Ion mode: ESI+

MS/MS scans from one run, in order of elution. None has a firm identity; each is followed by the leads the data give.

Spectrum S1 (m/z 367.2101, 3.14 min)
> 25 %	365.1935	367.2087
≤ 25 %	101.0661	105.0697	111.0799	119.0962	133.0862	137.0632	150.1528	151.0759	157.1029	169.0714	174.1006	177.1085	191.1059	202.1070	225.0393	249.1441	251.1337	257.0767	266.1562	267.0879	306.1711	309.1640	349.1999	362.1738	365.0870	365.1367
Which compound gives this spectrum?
Ion formula probably C18H32NaO6+. A better scan would help confirm this.

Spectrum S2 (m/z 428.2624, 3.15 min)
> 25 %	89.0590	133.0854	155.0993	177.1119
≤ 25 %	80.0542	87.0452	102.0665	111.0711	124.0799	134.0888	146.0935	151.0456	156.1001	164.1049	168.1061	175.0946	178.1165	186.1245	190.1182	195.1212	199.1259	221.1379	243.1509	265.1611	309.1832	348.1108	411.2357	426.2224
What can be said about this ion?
Ion formula probably C22H38NO7+. A better scan would help confirm this. (p = 0.78).
Peak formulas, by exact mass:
- 89.0590 = C4H9O2+
- 133.0854 = C6H13O3+
- 177.1119 = C8H17O4+
- 221.1379 = C10H21O5+

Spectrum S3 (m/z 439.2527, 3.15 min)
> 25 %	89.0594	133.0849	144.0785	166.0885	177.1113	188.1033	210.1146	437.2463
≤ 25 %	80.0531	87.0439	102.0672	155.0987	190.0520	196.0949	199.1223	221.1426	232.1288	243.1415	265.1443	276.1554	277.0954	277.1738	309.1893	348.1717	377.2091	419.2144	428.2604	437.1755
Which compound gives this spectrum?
By mass alone: 89.0594 C4H9O2+, 87.0439 C4H7O2+. Often a marker: 89.0594 (polyethylene glycol unit); isomers are possible.

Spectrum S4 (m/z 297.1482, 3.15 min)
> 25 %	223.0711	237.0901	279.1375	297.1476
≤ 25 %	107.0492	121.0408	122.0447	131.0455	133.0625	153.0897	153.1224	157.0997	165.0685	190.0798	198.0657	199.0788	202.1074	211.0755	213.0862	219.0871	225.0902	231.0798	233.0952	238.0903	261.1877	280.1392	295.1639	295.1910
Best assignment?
The ion is C19H21O3+. A better scan would help confirm this.

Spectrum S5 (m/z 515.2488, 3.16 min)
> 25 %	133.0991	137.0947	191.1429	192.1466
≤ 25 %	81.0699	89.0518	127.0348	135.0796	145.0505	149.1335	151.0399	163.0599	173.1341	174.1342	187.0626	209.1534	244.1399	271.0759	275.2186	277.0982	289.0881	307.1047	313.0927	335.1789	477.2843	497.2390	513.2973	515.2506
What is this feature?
The ion is C25H39O11+. A better scan would help confirm this. (p = 0.95).
Peak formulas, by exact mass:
- 81.0699 = C6H9+
- 135.0796 = C9H11O+
- 137.0947 = C9H13O+
- 163.0599 = C6H11O5+
- 191.1429 = C13H19O+
- 209.1534 = C13H21O2+
- 515.2506 = C25H39O11+ (precursor)

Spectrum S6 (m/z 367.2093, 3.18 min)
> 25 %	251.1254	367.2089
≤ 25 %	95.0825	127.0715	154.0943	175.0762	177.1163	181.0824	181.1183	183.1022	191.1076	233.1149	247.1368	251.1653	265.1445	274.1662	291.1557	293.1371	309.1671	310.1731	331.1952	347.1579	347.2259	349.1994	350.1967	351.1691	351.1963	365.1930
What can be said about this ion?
Ion formula probably C18H32NaO6+.

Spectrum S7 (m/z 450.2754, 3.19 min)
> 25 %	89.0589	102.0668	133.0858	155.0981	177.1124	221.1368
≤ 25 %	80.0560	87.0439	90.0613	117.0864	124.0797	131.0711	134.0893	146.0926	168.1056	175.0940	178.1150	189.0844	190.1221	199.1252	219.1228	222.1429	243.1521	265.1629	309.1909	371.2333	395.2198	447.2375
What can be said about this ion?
By mass alone: 133.0858 C6H13O3+, 89.0589 C4H9O2+, 87.0439 C4H7O2+. Often a marker: 133.0858 (polyethylene glycol unit), 89.0589 (polyethylene glycol unit); isomers are possible.

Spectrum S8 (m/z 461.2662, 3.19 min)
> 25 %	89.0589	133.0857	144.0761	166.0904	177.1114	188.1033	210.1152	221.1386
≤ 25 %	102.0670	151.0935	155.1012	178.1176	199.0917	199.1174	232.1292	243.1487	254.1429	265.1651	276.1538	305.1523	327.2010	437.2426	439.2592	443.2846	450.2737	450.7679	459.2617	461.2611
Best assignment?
By mass alone: 144.0761 C5H10N3O2+, 133.0857 C6H13O3+, 89.0589 C4H9O2+. Often a marker: 133.0857 (polyethylene glycol unit), 89.0589 (polyethylene glycol unit); isomers are possible.

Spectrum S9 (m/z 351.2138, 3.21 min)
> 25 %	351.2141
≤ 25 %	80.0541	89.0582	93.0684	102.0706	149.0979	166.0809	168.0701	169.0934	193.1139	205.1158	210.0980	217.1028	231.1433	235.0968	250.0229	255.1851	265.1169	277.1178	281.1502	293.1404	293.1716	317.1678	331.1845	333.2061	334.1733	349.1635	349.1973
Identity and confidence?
Ion formula probably C18H32NaO5+. The call may need more than this one scan.

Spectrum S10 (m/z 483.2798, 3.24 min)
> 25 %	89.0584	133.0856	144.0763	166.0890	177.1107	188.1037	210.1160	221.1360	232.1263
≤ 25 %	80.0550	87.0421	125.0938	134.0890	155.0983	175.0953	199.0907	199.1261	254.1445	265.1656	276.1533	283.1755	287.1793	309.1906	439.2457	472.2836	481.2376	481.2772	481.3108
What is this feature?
Ion formula probably C22H43O11+. This ion alone may not settle the call.

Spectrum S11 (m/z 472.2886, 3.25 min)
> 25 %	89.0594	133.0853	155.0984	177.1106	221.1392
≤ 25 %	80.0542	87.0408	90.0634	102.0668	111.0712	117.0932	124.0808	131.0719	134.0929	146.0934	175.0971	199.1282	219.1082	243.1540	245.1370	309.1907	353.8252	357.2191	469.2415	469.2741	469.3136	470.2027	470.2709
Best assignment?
Ion formula probably C24H42NO8+. A better scan would help confirm this. (p = 0.71).
Peak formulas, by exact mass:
- 89.0594 = C4H9O2+
- 133.0853 = C6H13O3+
- 177.1106 = C8H17O4+
- 221.1392 = C13H19NO2+•

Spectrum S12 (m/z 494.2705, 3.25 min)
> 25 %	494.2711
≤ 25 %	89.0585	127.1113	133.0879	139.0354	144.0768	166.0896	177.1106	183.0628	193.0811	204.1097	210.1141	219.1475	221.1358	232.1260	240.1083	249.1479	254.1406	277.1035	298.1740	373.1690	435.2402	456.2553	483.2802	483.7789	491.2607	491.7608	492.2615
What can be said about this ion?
Ion formula probably C24H41NNaO8+. This ion alone may not settle the call.

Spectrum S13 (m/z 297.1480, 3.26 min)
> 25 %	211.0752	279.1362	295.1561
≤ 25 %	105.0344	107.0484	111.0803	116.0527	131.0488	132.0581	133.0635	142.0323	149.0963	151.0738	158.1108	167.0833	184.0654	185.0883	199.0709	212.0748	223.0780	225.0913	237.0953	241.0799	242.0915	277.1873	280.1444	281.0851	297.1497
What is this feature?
The ion is C19H21O3+. A better scan would help confirm this. (p = 0.96).
Peak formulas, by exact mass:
- 107.0484 = C7H7O+
- 111.0803 = C7H11O+
- 131.0488 = C9H7O+
- 133.0635 = C9H9O+
- 149.0963 = C10H13O+
- 151.0738 = C9H11O2+
- 211.0752 = C14H11O2+ loss of C5H10O
- 279.1362 = C19H19O2+ loss of H2O
- 280.1444 = C19H20O2+•
- 297.1497 = C19H21O3+ (precursor)

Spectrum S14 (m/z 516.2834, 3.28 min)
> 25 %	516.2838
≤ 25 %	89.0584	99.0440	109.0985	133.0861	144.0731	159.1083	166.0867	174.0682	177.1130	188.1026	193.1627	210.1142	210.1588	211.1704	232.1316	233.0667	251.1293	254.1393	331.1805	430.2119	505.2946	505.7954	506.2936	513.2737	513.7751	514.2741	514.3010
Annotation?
Ion formula probably C22H46NO10S+. A better scan would help confirm this.

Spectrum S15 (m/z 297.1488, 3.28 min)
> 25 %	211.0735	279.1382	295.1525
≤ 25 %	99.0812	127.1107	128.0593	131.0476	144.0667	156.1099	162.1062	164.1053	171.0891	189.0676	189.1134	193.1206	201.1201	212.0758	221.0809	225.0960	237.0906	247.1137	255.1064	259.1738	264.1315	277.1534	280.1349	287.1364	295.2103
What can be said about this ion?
Ion formula probably C19H21O3+.

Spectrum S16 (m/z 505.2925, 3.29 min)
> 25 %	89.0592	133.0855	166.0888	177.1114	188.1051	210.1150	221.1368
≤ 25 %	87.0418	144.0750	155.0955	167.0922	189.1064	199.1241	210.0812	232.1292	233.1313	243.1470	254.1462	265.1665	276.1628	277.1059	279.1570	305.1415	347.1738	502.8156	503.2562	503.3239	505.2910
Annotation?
By mass alone: 133.0855 C6H13O3+, 89.0592 C4H9O2+. Often a marker: 133.0855 (polyethylene glycol unit), 89.0592 (polyethylene glycol unit); isomers are possible.

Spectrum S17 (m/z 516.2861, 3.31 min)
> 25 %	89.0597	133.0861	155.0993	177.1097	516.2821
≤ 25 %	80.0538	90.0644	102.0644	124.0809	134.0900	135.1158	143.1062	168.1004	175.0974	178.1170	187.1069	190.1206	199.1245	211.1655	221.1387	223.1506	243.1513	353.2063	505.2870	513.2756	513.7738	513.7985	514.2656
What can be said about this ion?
Ion formula probably C22H46NO10S+. A better scan would help confirm this. Some main peaks are unassigned, so the spectrum may be mixed.

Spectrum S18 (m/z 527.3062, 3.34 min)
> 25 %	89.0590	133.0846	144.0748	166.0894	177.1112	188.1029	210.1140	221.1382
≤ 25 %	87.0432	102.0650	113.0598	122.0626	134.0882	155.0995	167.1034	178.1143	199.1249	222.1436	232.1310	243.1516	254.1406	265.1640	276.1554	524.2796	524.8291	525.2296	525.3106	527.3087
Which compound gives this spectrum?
Ion formula probably C24H47O12+. A better scan would help confirm this. (p = 0.82).
Peak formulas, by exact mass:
- 87.0432 = C4H7O2+
- 89.0590 = C4H9O2+
- 113.0598 = C6H9O2+
- 133.0846 = C6H13O3+
- 177.1112 = C8H17O4+
- 221.1382 = C10H21O5+
- 265.1640 = C12H25O6+
- 527.3087 = C24H47O12+ (precursor)

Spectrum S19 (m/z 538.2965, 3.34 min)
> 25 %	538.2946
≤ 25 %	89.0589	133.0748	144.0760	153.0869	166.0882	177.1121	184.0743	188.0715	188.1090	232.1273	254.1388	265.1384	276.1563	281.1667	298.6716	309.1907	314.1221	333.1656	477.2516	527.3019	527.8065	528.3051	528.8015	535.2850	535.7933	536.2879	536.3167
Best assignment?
Ion formula probably C26H45NNaO9+. This ion alone may not settle the call.
